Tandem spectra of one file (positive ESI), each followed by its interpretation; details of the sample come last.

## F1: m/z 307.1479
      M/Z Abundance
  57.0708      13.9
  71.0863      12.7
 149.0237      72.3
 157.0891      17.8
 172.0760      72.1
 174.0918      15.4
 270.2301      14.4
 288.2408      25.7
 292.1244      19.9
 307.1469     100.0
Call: Small ions: 71.0863 C5H11+, 57.0708 C4H9+. Retention 32.0 min.

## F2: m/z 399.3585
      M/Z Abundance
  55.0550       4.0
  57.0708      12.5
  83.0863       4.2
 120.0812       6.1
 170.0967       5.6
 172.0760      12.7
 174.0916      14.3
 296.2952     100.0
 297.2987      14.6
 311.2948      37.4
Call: Likely pendecamaine, CCCCCCCCCCCCCCCC(=O)NCCC[N+](C)(C)CC(=O)[O-] or a close isomer (C23H46N2O3, [M+H]+). Retention 32.2 min.
Chance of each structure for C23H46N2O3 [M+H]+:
0.83 pendecamaine, CCCCCCCCCCCCCCCC(=O)NCCC[N+](C)(C)CC(=O)[O-]
0.17 not listed

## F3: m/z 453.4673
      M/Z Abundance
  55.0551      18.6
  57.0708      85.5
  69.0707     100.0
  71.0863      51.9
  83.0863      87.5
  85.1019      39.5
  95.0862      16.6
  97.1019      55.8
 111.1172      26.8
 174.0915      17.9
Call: Peaks explained: 97.1019 C7H13+, 83.0863 C6H11+, 69.0707 C5H9+, 57.0708 C4H9+. Likely formula C30H60O2 ([M+H]+, ion C30H61O2+). Retention 32.1 min.
Chance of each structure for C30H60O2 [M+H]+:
0.29 ethyl octacosanoate, CCCCCCCCCCCCCCCCCCCCCCCCCCCC(=O)OCC
0.04 FA 30:0, CCCCCCCCCCCCCCCCCCCCCCCCCCCCCC(=O)O
0.67 not listed

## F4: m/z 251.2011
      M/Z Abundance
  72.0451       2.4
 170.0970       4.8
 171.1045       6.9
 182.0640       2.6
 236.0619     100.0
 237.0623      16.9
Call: Tentative composition C16H27O2+. This ion alone may not settle the call. Retention 32.1 min.

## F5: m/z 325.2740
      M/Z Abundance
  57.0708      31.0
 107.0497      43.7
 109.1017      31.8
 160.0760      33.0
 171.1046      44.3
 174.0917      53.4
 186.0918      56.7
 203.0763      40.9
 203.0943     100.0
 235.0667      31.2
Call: Likely formula C20H36O3 ([M+H]+, ion C20H37O3+). Much of the strong signal is not assigned to this ion. Retention 32.0 min.

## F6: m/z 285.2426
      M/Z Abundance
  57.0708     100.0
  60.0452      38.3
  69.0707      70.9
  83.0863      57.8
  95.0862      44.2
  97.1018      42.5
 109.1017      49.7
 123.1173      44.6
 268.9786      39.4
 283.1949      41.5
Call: Peaks explained: 109.1017 C8H13+, 83.0863 C6H11+, 69.0707 C5H9+, 57.0708 C4H9+. Likely formula C17H32O3 ([M+H]+, ion C17H33O3+). Retention 32.2 min.

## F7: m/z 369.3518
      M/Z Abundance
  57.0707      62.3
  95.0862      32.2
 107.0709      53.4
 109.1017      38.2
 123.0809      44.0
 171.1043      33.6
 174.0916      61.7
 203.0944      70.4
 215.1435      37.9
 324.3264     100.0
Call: Small ions: 123.0809 C8H11O+, 109.1017 C8H13+, 107.0709 C4H11O3+, 95.0862 C7H11+, 57.0707 C4H9+. Retention 32.0 min.

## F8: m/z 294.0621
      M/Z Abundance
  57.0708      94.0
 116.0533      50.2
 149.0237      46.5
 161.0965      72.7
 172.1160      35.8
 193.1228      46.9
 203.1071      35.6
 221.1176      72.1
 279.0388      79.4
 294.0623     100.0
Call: Ranked ion formulas (unconfirmed): C14H16NO2S2+, score 0.75. Top candidate: [M+H]+ of C14H15NO2S2. If C14H16NO2S2+: peaks explained: 203.1071 C13H15O2+, 161.0965 C11H13O+, 116.0533 C5H10NS+, 57.0708 C4H9+. Retention 32.0 min.

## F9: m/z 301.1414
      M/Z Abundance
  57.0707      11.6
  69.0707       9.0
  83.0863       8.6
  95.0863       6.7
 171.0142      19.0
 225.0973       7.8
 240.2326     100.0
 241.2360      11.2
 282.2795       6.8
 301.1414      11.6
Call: Tentative composition C16H22NaO4+. Much of the strong signal is not assigned to this ion. Retention 32.1 min.

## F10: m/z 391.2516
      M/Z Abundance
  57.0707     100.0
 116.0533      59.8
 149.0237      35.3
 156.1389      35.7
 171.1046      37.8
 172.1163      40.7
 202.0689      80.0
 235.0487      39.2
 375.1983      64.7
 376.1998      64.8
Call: Small ions: 156.1389 C9H18NO+, 57.0707 C4H9+. Retention 32.0 min.

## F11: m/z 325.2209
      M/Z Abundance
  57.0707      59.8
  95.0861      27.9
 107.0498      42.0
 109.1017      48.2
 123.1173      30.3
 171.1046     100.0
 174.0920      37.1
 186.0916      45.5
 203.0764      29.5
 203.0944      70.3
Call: Small ions: 123.1173 C9H15+, 109.1017 C8H13+, 107.0498 C7H7O+, 95.0861 C7H11+, 57.0707 C4H9+. Retention 32.2 min.

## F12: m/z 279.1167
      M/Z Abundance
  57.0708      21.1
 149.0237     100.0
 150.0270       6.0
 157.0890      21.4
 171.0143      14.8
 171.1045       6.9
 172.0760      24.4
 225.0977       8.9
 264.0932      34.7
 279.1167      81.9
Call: Likely formula C14H18N2O2S ([M+H]+, ion C14H19N2O2S+). Retention 32.1 min.

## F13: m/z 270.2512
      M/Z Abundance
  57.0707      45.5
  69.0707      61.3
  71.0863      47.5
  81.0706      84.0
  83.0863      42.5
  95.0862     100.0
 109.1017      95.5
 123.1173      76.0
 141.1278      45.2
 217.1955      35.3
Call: Tentative composition C17H33O2+. What was isolated is the M+1 isotope of that ion. Retention 32.0 min.

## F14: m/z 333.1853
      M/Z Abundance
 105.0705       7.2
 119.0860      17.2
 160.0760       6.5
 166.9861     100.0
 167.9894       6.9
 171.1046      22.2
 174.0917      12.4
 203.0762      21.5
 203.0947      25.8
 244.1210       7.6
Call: Ion formula C23H25O2+; adduct and structure open. This scan alone may not settle the call. Much of the strong signal is not assigned to this ion. Retention 32.0 min.

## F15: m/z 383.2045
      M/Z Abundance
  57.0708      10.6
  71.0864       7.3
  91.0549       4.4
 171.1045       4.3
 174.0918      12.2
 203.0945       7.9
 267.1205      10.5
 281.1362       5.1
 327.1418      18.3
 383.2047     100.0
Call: Peaks explained: 327.1418 C14H24NaO7+, 57.0708 C4H9+. Tentatively Tributyl citrate, CCCCOC(=O)CC(O)(CC(=O)OCCCC)C(=O)OCCCC (C18H32O7, [M+Na]+). Retention 32.2 min.
Chance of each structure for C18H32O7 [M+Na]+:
0.56 Tributyl citrate, CCCCOC(=O)CC(O)(CC(=O)OCCCC)C(=O)OCCCC
0.44 not listed

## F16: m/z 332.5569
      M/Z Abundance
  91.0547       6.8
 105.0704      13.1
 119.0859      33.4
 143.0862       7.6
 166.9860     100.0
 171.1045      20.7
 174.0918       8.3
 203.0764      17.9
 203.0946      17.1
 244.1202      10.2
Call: Small ions: 119.0859 C9H11+, 105.0704 C8H9+, 91.0547 C7H7+. Retention 32.1 min.

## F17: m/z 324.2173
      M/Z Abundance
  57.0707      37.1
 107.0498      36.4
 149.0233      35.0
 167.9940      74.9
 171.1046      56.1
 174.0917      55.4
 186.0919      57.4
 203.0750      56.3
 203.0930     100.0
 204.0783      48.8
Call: Peaks explained: 149.0233 C8H5O3+, 107.0498 C7H7O+, 57.0707 C4H9+. Tentative composition C18H30NO4+. Retention 32.1 min.

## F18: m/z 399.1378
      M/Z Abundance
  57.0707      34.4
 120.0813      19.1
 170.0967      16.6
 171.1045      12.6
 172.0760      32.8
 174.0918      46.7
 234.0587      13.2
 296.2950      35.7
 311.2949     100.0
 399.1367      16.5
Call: Assigned ions: 172.0760 C11H10NO+, 120.0813 C8H10N+, 57.0707 C4H9+. Ion formula C21H23N2O4S+; adduct and structure open. Retention 32.0 min.

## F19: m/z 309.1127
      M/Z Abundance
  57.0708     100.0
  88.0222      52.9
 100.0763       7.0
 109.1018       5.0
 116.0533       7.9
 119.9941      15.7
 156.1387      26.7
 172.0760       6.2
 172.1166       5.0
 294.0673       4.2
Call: Small ions: 109.1018 C8H13+, 100.0763 C5H10NO+, 57.0708 C4H9+. Ranked ion formulas (unconfirmed): C11H21N2O6S+, score 0.09. Retention 32.0 min.

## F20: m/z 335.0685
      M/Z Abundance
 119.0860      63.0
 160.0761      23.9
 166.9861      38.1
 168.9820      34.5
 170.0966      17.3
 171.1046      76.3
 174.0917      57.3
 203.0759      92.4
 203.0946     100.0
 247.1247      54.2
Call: Small ions: 119.0860 C9H11+. Retention 32.0 min.

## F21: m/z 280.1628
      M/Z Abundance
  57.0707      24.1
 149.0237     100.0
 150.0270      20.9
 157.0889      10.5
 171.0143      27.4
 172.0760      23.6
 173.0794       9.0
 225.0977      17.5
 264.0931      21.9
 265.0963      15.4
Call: Tentative composition C16H23O4+. What was isolated is the M+1 isotope of that ion. Retention 32.0 min.

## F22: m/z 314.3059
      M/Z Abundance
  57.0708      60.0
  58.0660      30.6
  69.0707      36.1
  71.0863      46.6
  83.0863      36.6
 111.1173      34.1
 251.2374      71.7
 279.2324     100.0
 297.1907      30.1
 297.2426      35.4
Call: Main product ions: 251.2374 C17H31O+, 71.0863 C5H11+, 57.0708 C4H9+. Tentative composition C19H40NO2+. Retention 32.0 min.

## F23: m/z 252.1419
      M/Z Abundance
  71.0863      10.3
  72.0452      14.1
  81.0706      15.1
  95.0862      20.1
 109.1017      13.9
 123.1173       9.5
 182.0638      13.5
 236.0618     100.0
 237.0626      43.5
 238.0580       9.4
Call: Small ions: 109.1017 C8H13+, 95.0862 C7H11+, 81.0706 C6H9+, 72.0452 C3H6NO+, 71.0863 C5H11+. Retention 32.0 min.

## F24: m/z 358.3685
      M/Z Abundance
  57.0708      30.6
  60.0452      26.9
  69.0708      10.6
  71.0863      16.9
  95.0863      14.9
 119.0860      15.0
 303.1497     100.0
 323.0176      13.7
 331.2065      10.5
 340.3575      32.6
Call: Tentative composition C22H48NO2+. Retention 32.0 min.

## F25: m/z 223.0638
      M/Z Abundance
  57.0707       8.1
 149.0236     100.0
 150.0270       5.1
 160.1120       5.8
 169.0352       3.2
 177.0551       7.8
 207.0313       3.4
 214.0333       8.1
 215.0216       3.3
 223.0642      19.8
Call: Probably not a sample metabolite as such: calcium adduct ion, CaC10H15O3+. Retention 32.2 min.

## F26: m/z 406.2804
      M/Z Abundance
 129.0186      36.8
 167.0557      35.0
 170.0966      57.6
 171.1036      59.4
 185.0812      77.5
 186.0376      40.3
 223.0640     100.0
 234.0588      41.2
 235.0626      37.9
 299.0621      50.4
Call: Not annotated. Retention 32.1 min.

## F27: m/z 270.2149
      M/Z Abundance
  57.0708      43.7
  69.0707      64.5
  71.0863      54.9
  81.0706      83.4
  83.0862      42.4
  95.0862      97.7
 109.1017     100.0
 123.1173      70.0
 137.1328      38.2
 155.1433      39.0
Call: Tentative composition C16H29O3+. What was isolated is the M+1 isotope of that ion. Retention 32.0 min.

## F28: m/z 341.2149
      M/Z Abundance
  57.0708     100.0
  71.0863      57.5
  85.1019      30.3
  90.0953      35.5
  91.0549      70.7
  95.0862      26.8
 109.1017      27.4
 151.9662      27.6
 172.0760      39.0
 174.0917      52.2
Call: Tentative composition C19H33O3S+. Retention 32.0 min.

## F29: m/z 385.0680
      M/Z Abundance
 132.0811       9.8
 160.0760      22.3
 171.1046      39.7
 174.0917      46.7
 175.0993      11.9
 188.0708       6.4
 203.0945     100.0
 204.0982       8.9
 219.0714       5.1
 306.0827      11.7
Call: Small ions: 132.0811 C9H10N+. Ranked ion formulas (unconfirmed): C19H17N2O3S2+, score 0.55. Top candidate: [M+H]+ of C19H16N2O3S2. Retention 32.1 min.

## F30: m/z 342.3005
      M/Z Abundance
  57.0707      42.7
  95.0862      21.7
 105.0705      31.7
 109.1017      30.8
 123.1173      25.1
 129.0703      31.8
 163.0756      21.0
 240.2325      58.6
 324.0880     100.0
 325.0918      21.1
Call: Peaks explained: 240.2325 C15H30NO+, 129.0703 C10H9+, 57.0707 C4H9+. Tentative composition C20H40NO3+. Retention 32.1 min.

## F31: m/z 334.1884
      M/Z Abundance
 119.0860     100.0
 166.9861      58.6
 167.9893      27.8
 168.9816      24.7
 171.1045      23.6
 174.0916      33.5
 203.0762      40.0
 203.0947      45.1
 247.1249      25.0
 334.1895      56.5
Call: Small ions: 119.0860 C9H11+. Retention 32.1 min.

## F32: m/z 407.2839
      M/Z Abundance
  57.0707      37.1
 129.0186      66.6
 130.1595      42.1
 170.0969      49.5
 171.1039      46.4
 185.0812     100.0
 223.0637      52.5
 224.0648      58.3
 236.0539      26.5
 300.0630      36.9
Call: Small ions: 130.1595 C8H20N+, 57.0707 C4H9+. Retention 32.2 min.

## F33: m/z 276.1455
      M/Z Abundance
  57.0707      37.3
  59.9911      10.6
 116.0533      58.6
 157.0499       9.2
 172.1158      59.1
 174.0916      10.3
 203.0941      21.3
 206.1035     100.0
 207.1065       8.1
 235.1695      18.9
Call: Peaks explained: 206.1035 C9H20NS2+, 172.1158 C9H18NS+, 116.0533 C5H10NS+. Tentative composition C13H26NOS2+. Retention 32.2 min.
Chance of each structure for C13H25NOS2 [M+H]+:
0.21 CCCCN(CCCC)C(=S)SCCC(C)=O (in silico)
0.79 not listed

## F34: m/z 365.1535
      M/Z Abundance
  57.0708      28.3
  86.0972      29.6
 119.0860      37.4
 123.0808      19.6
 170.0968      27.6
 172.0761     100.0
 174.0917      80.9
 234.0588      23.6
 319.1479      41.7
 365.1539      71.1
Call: Tentatively CC(C)CC(NS(=O)(=O)c1cccc2c(N(C)C)cccc12)C(=O)O or a related isomer (C18H24N2O4S, [M+H]+). Retention 32.0 min.
Chance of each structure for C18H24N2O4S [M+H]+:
0.05 CC(C)CC(NS(=O)(=O)c1cccc2c(N(C)C)cccc12)C(=O)O
0.05 CCC(C)C(NS(=O)(=O)c1cccc2c(N(C)C)cccc12)C(=O)O
0.90 not listed

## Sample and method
Source given for the study: environmental samples
Material: fracking fluid
Method: amino acid targeted analysis
Data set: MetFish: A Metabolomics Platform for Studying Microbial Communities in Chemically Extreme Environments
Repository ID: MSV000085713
